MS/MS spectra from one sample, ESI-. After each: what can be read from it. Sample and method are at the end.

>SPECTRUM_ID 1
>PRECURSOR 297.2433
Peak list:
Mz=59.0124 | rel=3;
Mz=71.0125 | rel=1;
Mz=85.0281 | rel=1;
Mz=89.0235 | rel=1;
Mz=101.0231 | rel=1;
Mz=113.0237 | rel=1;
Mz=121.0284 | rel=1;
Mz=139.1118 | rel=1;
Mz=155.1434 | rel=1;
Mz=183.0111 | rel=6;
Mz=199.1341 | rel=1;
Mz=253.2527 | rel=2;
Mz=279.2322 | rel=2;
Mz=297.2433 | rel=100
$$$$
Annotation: Ion formula C18H33O3-; adduct and structure open. CE 27.5.

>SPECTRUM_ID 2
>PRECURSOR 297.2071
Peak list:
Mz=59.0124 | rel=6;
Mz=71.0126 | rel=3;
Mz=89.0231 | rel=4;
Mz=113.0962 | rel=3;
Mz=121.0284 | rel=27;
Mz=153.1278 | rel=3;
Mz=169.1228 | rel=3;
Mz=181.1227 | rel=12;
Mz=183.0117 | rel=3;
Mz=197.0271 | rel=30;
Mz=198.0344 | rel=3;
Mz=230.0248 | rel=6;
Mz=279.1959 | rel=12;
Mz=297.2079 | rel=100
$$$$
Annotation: Ion formula probably C17H29O4-. CE 27.5.

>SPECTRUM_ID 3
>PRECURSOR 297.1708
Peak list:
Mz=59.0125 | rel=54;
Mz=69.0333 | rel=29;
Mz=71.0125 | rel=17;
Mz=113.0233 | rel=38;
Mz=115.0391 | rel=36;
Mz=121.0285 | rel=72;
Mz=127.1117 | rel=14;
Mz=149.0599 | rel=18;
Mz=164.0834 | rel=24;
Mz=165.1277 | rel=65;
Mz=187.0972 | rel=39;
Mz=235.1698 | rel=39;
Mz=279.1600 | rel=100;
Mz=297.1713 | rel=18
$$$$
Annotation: Ion formula C16H25O5-; adduct and structure open. CE 27.5.

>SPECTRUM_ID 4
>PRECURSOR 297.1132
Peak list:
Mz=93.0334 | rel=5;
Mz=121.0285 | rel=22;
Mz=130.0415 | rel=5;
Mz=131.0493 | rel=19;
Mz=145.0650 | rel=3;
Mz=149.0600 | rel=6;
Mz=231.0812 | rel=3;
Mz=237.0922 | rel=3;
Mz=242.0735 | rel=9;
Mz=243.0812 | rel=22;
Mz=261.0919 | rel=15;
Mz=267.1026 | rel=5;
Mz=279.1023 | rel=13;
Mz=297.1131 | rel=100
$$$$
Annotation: Ion formula C18H17O4-; adduct and structure open. CE 27.5.

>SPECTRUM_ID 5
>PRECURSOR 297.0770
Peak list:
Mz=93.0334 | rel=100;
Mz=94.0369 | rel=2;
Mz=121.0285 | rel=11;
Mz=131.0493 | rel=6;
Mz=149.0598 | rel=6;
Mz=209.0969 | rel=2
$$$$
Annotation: Likely formula C17H14O5 ([M-H]-, ion C17H13O5-). CE 27.5.

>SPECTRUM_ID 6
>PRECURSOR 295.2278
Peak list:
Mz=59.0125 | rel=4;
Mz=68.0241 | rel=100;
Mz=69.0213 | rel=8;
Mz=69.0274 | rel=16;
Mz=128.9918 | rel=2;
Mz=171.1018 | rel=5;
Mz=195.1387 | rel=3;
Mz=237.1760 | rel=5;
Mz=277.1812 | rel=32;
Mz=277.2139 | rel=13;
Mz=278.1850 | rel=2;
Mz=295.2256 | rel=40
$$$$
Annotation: Ion formula probably C18H31O3-. Some main peaks are unassigned, so the spectrum may be mixed. CE 27.5.

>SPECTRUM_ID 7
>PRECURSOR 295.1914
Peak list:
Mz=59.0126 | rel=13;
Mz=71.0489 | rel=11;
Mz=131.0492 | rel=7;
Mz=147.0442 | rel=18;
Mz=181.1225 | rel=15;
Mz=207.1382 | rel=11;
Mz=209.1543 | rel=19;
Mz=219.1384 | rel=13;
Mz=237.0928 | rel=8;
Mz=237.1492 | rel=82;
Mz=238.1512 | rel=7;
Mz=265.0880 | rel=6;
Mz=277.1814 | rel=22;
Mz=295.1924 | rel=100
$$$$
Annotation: Likely formula C17H28O4 ([M-H]-, ion C17H27O4-). CE 27.5.

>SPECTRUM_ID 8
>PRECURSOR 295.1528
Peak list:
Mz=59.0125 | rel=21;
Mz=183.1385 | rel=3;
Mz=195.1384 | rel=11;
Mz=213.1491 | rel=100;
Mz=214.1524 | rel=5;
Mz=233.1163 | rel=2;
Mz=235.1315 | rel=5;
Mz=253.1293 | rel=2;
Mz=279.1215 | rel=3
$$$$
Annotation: Unassigned. CE 27.5.

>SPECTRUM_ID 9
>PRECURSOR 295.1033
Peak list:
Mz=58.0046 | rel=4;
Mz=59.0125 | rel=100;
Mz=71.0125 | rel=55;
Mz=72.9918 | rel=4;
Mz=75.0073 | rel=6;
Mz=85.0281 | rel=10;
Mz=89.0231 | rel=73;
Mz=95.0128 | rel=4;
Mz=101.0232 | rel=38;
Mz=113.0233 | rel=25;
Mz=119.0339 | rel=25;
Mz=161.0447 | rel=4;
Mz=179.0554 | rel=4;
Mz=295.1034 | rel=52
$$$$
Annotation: Ion formula probably C11H19O9-. The call may need more than this one scan. CE 27.5.

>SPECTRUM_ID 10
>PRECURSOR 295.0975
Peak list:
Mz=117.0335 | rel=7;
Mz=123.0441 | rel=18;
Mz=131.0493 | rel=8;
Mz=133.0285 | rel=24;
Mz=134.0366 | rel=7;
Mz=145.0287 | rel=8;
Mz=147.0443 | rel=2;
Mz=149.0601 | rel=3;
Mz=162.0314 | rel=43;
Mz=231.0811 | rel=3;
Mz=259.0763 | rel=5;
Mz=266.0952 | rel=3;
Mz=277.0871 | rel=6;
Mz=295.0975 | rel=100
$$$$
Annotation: Ion formula probably C18H15O4-. CE 27.5.

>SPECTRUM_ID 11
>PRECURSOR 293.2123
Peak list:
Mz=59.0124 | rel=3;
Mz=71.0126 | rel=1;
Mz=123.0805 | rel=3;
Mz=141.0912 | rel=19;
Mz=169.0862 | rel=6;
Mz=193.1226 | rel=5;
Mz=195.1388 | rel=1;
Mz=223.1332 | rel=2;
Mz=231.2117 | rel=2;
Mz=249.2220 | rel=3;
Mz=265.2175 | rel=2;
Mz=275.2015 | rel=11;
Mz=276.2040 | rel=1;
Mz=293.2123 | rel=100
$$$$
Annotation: Ion formula C18H29O3-; adduct and structure open. CE 27.5.

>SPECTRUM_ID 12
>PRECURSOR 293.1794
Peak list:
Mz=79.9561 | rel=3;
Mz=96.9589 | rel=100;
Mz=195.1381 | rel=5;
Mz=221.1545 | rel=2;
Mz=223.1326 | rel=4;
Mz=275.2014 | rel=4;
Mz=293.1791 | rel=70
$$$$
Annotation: Ion formula probably C14H29O4S-. The call may need more than this one scan. CE 27.5.

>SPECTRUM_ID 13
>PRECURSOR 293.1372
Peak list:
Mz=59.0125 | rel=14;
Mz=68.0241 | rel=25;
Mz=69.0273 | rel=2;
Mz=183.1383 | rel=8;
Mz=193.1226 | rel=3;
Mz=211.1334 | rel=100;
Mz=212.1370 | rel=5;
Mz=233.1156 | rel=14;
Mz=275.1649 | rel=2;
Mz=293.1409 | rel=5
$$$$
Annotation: No annotation. CE 27.5.

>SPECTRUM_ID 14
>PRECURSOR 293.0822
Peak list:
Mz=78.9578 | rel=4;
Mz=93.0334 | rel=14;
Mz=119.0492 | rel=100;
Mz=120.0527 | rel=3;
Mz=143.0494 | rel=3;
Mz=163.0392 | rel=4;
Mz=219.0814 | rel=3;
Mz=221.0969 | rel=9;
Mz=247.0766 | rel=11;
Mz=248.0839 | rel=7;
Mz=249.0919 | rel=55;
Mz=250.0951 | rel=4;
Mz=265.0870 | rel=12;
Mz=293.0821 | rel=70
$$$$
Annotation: Ion formula C18H13O4-; adduct and structure open. CE 27.5.

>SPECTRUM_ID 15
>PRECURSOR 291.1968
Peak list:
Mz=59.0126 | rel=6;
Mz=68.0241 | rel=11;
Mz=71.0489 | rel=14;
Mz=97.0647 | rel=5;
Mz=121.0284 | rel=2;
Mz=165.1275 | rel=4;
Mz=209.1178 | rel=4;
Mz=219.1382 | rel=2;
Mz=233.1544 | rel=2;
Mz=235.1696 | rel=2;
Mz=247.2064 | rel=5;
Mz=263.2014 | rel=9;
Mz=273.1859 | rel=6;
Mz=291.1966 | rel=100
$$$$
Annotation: Ion formula C18H27O3-; adduct and structure open. CE 27.5.

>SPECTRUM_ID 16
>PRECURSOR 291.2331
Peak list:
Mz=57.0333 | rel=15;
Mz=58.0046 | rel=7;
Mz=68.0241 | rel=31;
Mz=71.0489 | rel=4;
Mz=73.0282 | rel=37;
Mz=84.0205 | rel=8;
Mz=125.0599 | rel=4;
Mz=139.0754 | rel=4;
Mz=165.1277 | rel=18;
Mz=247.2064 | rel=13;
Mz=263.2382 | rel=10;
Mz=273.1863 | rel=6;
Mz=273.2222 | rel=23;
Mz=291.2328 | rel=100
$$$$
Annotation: Losses from the precursor: H2O to 273.2222, CO to 263.2382. CE 27.5.

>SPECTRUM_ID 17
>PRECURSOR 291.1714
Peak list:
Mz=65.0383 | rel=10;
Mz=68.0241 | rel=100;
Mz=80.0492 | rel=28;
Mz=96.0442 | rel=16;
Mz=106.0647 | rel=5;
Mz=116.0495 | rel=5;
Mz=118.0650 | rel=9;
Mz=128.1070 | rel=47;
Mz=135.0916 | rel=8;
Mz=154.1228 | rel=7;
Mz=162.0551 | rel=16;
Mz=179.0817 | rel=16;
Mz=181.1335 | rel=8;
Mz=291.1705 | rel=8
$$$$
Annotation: Ion formula probably C16H23N2O3-. CE 27.5.

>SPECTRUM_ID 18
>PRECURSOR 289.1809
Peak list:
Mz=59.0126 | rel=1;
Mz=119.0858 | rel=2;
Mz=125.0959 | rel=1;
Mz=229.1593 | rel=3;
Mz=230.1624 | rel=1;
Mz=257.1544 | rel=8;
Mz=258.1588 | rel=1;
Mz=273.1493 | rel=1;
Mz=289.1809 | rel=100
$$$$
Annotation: Ion formula probably C18H25O3-. The call may need more than this one scan. CE 27.5.

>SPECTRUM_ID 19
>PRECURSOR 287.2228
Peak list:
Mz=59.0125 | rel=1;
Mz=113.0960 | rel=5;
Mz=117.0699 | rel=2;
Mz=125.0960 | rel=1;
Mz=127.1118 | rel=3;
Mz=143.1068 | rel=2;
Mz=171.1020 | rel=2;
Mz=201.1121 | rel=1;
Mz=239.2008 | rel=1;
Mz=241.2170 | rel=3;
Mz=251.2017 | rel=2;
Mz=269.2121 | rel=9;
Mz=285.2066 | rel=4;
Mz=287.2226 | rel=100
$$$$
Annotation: Losses from the precursor: H2O to 269.2121, 2 H2O to 251.2017, CH2O2 to 241.2170. CE 27.5.

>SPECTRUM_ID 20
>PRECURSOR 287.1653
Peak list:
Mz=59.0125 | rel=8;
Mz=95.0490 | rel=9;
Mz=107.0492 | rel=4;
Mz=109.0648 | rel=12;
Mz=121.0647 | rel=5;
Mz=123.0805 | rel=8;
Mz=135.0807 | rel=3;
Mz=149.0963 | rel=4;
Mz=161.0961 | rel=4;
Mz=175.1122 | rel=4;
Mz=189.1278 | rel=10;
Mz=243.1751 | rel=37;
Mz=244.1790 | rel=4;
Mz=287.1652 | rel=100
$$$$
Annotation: Losses from the precursor: CO2 to 243.1751. CE 27.5.

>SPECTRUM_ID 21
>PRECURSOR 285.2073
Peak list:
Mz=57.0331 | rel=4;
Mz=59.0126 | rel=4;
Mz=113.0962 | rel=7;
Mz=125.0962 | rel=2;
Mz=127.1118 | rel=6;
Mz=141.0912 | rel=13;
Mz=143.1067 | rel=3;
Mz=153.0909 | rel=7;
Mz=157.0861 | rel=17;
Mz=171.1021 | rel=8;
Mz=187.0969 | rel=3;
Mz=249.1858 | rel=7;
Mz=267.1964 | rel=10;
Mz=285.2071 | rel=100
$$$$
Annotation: Ion formula C16H29O4-; adduct and structure open. CE 27.5.

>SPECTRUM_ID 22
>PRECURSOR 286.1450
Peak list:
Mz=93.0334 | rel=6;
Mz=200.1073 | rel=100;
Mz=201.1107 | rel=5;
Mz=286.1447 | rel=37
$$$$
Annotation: Likely formula C17H21NO3 ([M-H]-, ion C17H20NO3-). CE 27.5.

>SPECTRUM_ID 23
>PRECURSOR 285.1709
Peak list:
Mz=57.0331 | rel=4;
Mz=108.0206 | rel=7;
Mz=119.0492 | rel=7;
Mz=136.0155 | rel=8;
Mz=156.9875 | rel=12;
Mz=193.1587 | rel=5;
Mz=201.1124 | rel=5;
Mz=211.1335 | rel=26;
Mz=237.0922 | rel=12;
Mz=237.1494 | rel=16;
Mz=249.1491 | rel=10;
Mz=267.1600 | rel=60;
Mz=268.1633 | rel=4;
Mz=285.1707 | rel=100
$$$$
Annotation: Ion formula C15H25O5-; adduct and structure open. CE 27.5.

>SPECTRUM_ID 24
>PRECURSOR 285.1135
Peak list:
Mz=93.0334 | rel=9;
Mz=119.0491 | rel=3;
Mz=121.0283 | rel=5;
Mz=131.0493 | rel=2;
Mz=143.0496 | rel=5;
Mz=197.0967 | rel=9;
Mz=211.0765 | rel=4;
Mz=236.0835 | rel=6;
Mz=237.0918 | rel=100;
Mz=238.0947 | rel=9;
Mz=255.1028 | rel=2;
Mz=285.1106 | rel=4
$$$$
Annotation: Ion formula C17H17O4-; adduct and structure open. CE 27.5.

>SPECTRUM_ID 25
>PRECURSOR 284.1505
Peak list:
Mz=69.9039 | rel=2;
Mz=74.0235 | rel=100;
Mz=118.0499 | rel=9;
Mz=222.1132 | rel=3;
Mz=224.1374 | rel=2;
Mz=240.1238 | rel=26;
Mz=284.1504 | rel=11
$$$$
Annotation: Likely formula C14H23NO5 ([M-H]-, ion C14H22NO5-). CE 27.5.

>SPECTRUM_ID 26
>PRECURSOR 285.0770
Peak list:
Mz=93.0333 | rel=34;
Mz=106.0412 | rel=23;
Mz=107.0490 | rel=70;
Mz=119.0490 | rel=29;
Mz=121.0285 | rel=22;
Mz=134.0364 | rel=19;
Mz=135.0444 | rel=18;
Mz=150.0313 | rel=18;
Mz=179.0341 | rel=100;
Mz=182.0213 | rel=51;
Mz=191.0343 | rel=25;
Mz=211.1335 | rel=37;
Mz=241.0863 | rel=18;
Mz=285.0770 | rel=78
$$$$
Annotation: Low-mass fragments fit 150.0313 C6H4N3O2-, 106.0412 C5H4N3-. CE 27.5.

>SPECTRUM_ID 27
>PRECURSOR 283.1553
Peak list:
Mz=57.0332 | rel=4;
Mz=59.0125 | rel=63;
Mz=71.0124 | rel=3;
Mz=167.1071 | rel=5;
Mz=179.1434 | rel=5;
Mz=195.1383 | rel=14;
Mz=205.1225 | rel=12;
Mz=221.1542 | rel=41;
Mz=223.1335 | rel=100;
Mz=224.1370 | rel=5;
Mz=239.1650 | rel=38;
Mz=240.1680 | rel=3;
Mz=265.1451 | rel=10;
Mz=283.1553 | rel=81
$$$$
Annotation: Ion formula probably C15H23O5-. The call may need more than this one scan. CE 27.5.

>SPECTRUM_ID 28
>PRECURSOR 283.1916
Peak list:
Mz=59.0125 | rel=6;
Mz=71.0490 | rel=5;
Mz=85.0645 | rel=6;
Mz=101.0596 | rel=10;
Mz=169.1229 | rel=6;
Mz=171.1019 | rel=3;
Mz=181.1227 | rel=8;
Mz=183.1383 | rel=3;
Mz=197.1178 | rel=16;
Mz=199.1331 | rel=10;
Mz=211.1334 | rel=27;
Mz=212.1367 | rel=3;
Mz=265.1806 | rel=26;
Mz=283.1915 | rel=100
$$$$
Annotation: Likely formula C16H28O4 ([M-H]-, ion C16H27O4-). CE 27.5.

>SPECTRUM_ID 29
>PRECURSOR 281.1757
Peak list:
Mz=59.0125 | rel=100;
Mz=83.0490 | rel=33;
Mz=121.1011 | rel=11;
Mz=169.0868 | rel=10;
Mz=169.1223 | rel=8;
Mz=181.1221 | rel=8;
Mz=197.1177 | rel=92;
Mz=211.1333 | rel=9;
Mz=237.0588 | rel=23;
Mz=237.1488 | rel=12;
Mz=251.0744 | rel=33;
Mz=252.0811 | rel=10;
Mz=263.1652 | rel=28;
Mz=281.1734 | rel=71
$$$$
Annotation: Ion formula C16H25O4-; adduct and structure open. CE 27.5.

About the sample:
Study organism: Cucurbita moschata
MS platform: Q Exactive
Dataset: Reference metabolome of Cucurbita moschata, several tissues, redundant spectra removed
